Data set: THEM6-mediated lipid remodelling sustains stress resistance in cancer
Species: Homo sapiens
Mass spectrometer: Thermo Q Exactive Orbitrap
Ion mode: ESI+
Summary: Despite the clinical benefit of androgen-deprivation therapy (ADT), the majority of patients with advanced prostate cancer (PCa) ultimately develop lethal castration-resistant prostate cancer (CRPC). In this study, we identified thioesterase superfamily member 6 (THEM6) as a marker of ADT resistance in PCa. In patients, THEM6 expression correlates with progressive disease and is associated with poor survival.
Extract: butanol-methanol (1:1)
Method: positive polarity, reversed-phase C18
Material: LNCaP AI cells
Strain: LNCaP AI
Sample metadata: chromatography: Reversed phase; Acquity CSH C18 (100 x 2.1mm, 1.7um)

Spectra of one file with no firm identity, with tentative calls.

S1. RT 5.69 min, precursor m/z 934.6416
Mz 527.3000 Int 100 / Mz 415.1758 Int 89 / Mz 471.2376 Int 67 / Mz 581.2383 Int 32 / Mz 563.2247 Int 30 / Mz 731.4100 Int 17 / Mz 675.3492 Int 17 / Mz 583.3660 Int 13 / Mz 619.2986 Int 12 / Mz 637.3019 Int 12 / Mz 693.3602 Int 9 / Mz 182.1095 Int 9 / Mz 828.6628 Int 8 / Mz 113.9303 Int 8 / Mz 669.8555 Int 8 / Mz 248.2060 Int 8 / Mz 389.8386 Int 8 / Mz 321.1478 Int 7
Tentatively CC(C)(C)c1cc(CCC(=O)OCC(CO)(COC(=O)CCc2cc(C(C)(C)C)c(O)c(C(C)(C)C)c2)COC(=O)CCc2cc(C(C)(C)C)c(O)c(C(C)(C)C)c2)cc(C(C)(C)C)c1O (C56H84O10, [M+NH4]+).
Candidates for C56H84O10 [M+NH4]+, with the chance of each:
CC(C)(C)c1cc(CCC(=O)OCC(CO)(COC(=O)CCc2cc(C(C)(C)C)c(O)c(C(C)(C)C)c2)COC(=O)CCc2cc(C(C)(C)C)c(O)c(C(C)(C)C)c2)cc(C(C)(C)C)c1O 67%
something else 33%
Fragment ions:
321.1478: C21H21O3+
415.1758: C23H27O7+
471.2376: C27H35O7+
527.3000: C31H43O7+
581.2383: C32H37O10+
637.3019: C36H45O10+

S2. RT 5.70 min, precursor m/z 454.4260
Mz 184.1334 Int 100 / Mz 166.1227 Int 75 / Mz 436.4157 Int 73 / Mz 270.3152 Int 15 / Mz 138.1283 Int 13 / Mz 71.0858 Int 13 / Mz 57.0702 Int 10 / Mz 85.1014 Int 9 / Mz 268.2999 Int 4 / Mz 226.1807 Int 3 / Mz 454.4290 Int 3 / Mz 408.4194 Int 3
Tentatively 10-(octadecylamino)-10-oxodecanoic acid, CCCCCCCCCCCCCCCCCCNC(=O)CCCCCCCCC(=O)O or a related isomer (C28H55NO3, [M+H]+). Class: Fatty Acyls.
Candidates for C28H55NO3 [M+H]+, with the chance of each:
10-(octadecylamino)-10-oxodecanoic acid, CCCCCCCCCCCCCCCCCCNC(=O)CCCCCCCCC(=O)O 70%
something else 30%
Fragment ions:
57.0702: C4H9+
71.0858: C5H11+
85.1014: C6H13+
138.1283: C9H16N+
166.1227: C10H16NO+
184.1334: C10H18NO2+
268.2999: C18H38N+ loss of C10H18O3
270.3152: C18H40N+ loss of C10H16O3
436.4157: C28H54NO2+ loss of H2O
454.4290: precursor

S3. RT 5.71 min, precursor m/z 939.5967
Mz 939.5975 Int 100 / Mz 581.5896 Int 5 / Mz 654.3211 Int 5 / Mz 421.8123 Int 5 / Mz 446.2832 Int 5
Tentative composition C56H84NaO10+. Another ion of the same compound would help confirm this.

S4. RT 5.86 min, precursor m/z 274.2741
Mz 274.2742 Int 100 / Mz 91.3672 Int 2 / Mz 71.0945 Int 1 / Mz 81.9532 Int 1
Tentative composition C16H36NO2+. A better scan would help confirm this.

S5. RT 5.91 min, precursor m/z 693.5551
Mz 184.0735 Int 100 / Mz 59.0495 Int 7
Probably SM 32:0;O3, C37H77N2O7P, as [M+H]+.
Fragment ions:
59.0495: C3H7O+
184.0735: C5H15NO4P+

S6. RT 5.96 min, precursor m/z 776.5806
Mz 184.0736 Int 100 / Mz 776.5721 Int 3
A weak lead: PC 34:1;O, C42H82NO9P, [M+H]+.
Fragment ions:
184.0736: C5H15NO4P+
776.5721: precursor

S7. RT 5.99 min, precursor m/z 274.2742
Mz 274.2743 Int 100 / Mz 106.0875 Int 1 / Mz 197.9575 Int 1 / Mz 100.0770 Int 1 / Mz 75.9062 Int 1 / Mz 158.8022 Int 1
Tentative composition C16H36NO2+.

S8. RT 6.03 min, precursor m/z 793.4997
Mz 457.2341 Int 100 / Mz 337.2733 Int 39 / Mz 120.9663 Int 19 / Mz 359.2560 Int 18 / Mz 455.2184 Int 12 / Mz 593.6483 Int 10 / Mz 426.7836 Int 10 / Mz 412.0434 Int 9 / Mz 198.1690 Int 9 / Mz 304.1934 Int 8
C42H75NaO10P+; most likely C42H75O10P as [M+Na]+. No structure assigned.
Fragment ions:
359.2560: C21H36NaO3+
